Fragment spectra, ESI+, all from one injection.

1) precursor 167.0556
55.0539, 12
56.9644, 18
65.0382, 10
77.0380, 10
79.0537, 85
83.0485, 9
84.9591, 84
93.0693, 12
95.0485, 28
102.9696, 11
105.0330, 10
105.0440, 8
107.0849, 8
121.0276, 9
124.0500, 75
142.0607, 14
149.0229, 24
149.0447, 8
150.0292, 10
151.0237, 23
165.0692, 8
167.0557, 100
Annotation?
Ion formula C6H7N4O2+; adduct and structure open. May be an in-source fragment. Retention time: 119 s.

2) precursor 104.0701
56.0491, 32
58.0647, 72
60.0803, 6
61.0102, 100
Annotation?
C4H10NO2+; most likely C4H9NO2 as [M+H]+. No structure assigned. Confidence 0.98. Retention time: 119 s.
Candidates for C4H9NO2 [M+H]+, with the chance of each: 0.10 2-aminobutyric acid, CCC(N)C(=O)O | 0.03 N-Ethylglycine, CCNCC(=O)O | 0.03 Dimethylglycine, CN(C)CC(=O)O | 0.84 none of these
Peak assignments: 60.0803 = C3H10N+ (CO2 lost) | 58.0647 = C3H8N+ (CH2O2 lost) | 56.0491 = C3H6N+ (CH4O2 lost)

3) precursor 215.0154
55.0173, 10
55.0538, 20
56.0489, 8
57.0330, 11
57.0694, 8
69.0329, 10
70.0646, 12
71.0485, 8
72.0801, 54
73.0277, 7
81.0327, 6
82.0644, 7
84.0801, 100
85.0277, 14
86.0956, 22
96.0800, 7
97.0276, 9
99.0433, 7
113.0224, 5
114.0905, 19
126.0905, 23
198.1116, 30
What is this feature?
Low-mass fragments fit 113.0224 C5H5O3+, 85.0277 C4H5O2+, 73.0277 C3H5O2+, 57.0330 C3H5O+, 55.0173 C3H3O+. Formula: undetermined. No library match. Retention time: 121 s.

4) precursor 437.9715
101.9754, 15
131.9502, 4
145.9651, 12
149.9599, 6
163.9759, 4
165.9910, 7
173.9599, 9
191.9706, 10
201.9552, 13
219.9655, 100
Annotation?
Reads as inorganic or metal-containing ion. Confidence 0.80. Retention time: 121 s.

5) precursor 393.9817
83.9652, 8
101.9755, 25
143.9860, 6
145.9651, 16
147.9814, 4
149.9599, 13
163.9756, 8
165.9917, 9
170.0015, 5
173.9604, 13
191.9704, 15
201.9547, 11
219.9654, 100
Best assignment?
Reads as inorganic or metal-containing ion. Confidence 0.80. Retention time: 122 s.

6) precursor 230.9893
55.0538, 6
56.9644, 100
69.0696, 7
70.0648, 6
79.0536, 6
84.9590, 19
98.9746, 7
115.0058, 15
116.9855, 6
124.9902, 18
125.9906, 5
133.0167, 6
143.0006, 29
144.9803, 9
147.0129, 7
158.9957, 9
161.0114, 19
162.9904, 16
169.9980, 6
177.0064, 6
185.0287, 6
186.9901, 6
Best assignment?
Formula: undetermined. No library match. Retention time: 122 s.

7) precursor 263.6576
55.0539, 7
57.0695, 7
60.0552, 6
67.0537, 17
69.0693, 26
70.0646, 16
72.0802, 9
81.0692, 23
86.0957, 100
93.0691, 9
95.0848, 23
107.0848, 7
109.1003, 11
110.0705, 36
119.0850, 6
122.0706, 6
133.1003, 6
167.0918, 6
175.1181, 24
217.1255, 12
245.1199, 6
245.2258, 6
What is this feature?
Low-mass fragments fit 57.0695 C4H9+, 55.0539 C4H7+. Formula: undetermined. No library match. Retention time: 123 s.

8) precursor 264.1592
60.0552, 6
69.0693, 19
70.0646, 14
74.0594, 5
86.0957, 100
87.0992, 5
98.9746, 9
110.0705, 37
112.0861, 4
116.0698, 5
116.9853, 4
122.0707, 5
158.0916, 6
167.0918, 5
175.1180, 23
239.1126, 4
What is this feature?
Low-mass fragments fit 116.0698 C5H10NO2+, 86.0957 C5H12N+, 70.0646 C4H8N+, 69.0693 C5H9+. Often a marker: 86.0957 (leucine or isoleucine immonium); isomers are possible. Formula: undetermined. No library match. Retention time: 125 s.

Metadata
Organism or sample type: Homo sapiens
MS platform: Orbitrap Fusion Lumos
Run details: material: plasma (NIST RM 8231 suite); extract: cold ethanol protein precipitation; method: C18 HSS T3, positive mode; group: suite 3 material C
Data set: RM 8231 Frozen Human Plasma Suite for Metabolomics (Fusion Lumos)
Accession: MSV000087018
